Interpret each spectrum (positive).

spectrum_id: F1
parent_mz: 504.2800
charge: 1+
pic 70.0654 intensité 100 = C4H8N+
pic 72.0811 intensité 8 = C4H10N+
pic 84.0444 intensité 7 = C4H6NO+
pic 86.0964 intensité 37 = C5H12N+
pic 98.0599 intensité 10 = C5H8NO+
pic 116.0708 intensité 17 = C5H10NO2+
pic 120.0806 intensité 7 = C8H10N+
pic 126.0546 intensité 9 = C6H8NO2+
pic 129.1021 intensité 20 = C6H13N2O+
pic 136.0759 intensité 7 = C8H10NO+
pic 195.1121 intensité 8 = C10H15N2O2+
pic 213.1231 intensité 24 = C10H17N2O3+
pic 245.1129 intensité 9 = C10H17N2O5+
pic 310.1748 intensité 9 = C15H24N3O4+
Result: Likely O=C(O)C1CCCN1C(=O)C1CCCN1C(=O)C1CCCN1C(=O)C1CCCN1C(=O)C1CCCN1 or a close isomer (C25H37N5O6, [M+H]+). (p = 0.74). It comes off at 149 s.
Candidates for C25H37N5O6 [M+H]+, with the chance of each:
0.74 O=C(O)C1CCCN1C(=O)C1CCCN1C(=O)C1CCCN1C(=O)C1CCCN1C(=O)C1CCCN1
0.26 none of these

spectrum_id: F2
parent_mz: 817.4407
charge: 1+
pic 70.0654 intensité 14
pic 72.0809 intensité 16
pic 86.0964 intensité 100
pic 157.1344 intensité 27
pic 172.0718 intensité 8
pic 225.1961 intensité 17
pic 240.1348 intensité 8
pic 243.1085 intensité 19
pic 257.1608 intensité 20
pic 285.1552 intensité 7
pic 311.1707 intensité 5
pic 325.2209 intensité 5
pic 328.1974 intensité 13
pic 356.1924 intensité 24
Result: Fragments with one fitting formula: 157.1344 C8H17N2O+, 86.0964 C5H12N+, 72.0809 C4H10N+, 70.0654 C4H8N+. Possible markers: 86.0964 (leucine or isoleucine immonium). No confident formula. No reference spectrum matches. It comes off at 165 s.

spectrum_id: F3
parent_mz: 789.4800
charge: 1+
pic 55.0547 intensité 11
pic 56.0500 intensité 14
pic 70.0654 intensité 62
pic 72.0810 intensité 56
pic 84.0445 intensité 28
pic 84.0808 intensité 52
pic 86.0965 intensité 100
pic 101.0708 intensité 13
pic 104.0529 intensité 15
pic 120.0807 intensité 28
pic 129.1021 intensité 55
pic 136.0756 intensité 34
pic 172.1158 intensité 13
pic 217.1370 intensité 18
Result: Fragments with one fitting formula: 120.0807 C8H10N+, 101.0708 C4H9N2O+, 86.0965 C5H12N+, 84.0808 C5H10N+, 84.0445 C4H6NO+, 72.0810 C4H10N+, 70.0654 C4H8N+, 56.0500 C3H6N+, 55.0547 C4H7+. Possible markers: 120.0807 (phenylalanine immonium), 86.0965 (leucine or isoleucine immonium), 84.0808 (lysine or pipecolate immonium). No confident formula. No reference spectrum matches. It comes off at 235 s.

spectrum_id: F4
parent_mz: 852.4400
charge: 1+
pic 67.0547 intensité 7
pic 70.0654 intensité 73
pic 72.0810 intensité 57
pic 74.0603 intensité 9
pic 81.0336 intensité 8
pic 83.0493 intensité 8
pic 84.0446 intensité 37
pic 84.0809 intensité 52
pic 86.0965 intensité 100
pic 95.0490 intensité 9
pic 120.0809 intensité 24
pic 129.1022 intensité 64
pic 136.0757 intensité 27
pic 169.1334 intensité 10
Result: Fragments with one fitting formula: 120.0809 C8H10N+, 86.0965 C5H12N+, 84.0809 C5H10N+, 84.0446 C4H6NO+, 83.0493 C5H7O+, 81.0336 C5H5O+, 74.0603 C3H8NO+, 72.0810 C4H10N+, 70.0654 C4H8N+, 67.0547 C5H7+. Possible markers: 120.0809 (phenylalanine immonium), 86.0965 (leucine or isoleucine immonium), 84.0809 (lysine or pipecolate immonium). No confident formula. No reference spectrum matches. It comes off at 240 s.

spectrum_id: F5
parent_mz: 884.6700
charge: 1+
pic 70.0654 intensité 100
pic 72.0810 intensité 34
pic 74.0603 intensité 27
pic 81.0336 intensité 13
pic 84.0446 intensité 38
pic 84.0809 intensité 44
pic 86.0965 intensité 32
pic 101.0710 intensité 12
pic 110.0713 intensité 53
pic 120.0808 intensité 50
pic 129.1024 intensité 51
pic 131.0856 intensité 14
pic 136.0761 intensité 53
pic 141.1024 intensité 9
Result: Fragments with one fitting formula: 141.1024 C7H13N2O+, 136.0761 C8H10NO+, 131.0856 C10H11+, 129.1024 C6H13N2O+, 120.0808 C8H10N+, 101.0710 C4H9N2O+, 86.0965 C5H12N+, 84.0809 C5H10N+, 84.0446 C4H6NO+, 74.0603 C3H8NO+, 72.0810 C4H10N+, 70.0654 C4H8N+. Possible markers: 136.0761 (tyrosine immonium), 120.0808 (phenylalanine immonium), 86.0965 (leucine or isoleucine immonium). No confident formula. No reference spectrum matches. It comes off at 245 s.

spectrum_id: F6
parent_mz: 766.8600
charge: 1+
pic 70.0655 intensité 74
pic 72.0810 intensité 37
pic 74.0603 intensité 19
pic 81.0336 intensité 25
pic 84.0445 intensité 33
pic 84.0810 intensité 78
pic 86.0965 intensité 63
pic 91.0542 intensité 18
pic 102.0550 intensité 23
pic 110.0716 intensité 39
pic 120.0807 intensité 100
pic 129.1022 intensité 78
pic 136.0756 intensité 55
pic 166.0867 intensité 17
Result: Fragments with one fitting formula: 120.0807 C8H10N+, 102.0550 C4H8NO2+, 91.0542 C7H7+, 86.0965 C5H12N+, 84.0810 C5H10N+, 84.0445 C4H6NO+, 81.0336 C5H5O+, 74.0603 C3H8NO+, 72.0810 C4H10N+, 70.0655 C4H8N+. Possible markers: 120.0807 (phenylalanine immonium), 91.0542 (benzyl or tropylium), 86.0965 (leucine or isoleucine immonium). No confident formula. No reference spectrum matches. It comes off at 245 s.

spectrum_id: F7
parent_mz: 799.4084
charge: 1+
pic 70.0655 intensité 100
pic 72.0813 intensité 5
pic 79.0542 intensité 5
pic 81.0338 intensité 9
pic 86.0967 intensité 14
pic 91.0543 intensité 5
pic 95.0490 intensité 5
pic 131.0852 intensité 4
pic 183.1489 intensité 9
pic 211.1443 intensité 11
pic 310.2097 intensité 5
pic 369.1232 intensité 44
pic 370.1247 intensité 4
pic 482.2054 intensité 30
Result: Fragments with one fitting formula: 91.0543 C7H7+, 86.0967 C5H12N+, 81.0338 C5H5O+, 72.0813 C4H10N+, 70.0655 C4H8N+. Possible markers: 70.0655 (proline immonium). No confident formula. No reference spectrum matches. It comes off at 246 s.

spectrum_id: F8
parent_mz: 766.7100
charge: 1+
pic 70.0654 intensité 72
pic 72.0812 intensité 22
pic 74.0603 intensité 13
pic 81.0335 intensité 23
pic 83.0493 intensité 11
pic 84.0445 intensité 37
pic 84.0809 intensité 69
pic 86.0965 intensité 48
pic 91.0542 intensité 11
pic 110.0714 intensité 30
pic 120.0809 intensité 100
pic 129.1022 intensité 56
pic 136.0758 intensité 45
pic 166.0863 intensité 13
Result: Fragments with one fitting formula: 136.0758 C8H10NO+, 120.0809 C8H10N+, 91.0542 C7H7+, 86.0965 C5H12N+, 84.0809 C5H10N+, 84.0445 C4H6NO+, 83.0493 C5H7O+, 74.0603 C3H8NO+, 72.0812 C4H10N+, 70.0654 C4H8N+. Possible markers: 136.0758 (tyrosine immonium), 120.0809 (phenylalanine immonium), 86.0965 (leucine or isoleucine immonium). No confident formula. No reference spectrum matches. It comes off at 246 s.

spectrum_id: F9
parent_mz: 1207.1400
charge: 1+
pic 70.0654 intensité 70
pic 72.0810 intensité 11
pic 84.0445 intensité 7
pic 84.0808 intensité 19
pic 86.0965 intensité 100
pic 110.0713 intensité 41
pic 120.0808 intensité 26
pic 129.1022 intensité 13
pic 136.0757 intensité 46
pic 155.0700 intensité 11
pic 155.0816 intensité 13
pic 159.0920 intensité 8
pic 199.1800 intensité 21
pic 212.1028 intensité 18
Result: Fragments with one fitting formula: 159.0920 C10H11N2+, 155.0816 C7H11N2O2+, 120.0808 C8H10N+, 86.0965 C5H12N+, 84.0808 C5H10N+, 84.0445 C4H6NO+, 72.0810 C4H10N+, 70.0654 C4H8N+. Possible markers: 120.0808 (phenylalanine immonium), 86.0965 (leucine or isoleucine immonium), 84.0808 (lysine or pipecolate immonium). No confident formula. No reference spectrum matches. It comes off at 277 s.

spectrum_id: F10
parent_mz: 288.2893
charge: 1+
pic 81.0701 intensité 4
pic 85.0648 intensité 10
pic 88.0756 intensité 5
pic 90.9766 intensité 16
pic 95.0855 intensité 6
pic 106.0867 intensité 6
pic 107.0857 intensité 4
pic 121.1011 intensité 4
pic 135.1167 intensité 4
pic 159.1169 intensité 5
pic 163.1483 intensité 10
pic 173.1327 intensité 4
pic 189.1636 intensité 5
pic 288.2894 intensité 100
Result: Ion formula C17H38NO2+; adduct and structure open. A better scan would help confirm this. It comes off at 316 s.

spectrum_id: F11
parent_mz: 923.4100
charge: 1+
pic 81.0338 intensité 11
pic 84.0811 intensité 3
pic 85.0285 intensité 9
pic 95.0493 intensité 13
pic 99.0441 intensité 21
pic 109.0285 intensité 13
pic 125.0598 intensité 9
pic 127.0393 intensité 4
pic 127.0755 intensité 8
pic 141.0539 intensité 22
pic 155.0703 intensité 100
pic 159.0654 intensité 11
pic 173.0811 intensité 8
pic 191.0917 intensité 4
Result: Fragments with one fitting formula: 127.0755 C7H11O2+, 125.0598 C7H9O2+, 109.0285 C6H5O2+, 95.0493 C6H7O+, 85.0285 C4H5O2+, 81.0338 C5H5O+. No confident formula. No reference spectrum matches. It comes off at 324 s.

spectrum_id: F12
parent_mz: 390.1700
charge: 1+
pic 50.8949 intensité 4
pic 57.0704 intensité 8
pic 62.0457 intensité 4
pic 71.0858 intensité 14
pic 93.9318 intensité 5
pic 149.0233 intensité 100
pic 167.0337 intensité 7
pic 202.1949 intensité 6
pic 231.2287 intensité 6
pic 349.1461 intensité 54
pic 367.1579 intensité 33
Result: Fragments with one fitting formula: 71.0858 C5H11+, 57.0704 C4H9+. No confident formula. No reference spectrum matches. It comes off at 387 s.

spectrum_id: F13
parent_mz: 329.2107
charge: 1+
pic 58.0765 intensité 5
pic 90.9765 intensité 8
pic 165.1412 intensité 6
pic 187.1118 intensité 100 = C13H15O+
pic 213.1275 intensité 6 = C15H17O+
pic 264.8728 intensité 6
pic 269.1903 intensité 6 = C19H25O+
pic 282.8826 intensité 11
pic 290.3225 intensité 7
pic 304.0929 intensité 6
pic 329.2125 intensité 14 = precursor
Result: Likely formula C21H28O3 ([M+H]+, ion C21H29O3+). Class: Prenol lipids. A better scan would help confirm this. (p = 0.87). It comes off at 414 s.
Candidates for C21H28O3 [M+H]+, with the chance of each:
0.44 methyl 7-oxodehydroabietate, COC(=O)C1(C)CCCC2(C)c3ccc(C(C)C)cc3C(=O)CC12
0.09 COC(=O)C1(C)CCCC2(C)c3cc(O)c(C(C)C)cc3C=CC12
0.08 C=C(C)c1cc(O)cc2c1CCC1C(C)(C(=O)OC)CCCC21C
0.39 none of these

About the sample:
Sample origin: Homo sapiens
Instrument: Q Exactive
Study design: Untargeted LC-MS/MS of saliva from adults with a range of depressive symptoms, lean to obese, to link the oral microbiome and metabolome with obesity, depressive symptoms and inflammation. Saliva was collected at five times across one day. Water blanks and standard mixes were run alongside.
Sample: time: 10:00 h; extract: 80% methanol; material: saliva
Title: SEED - Saliva Dataset
Tags: saliva, human, SEED
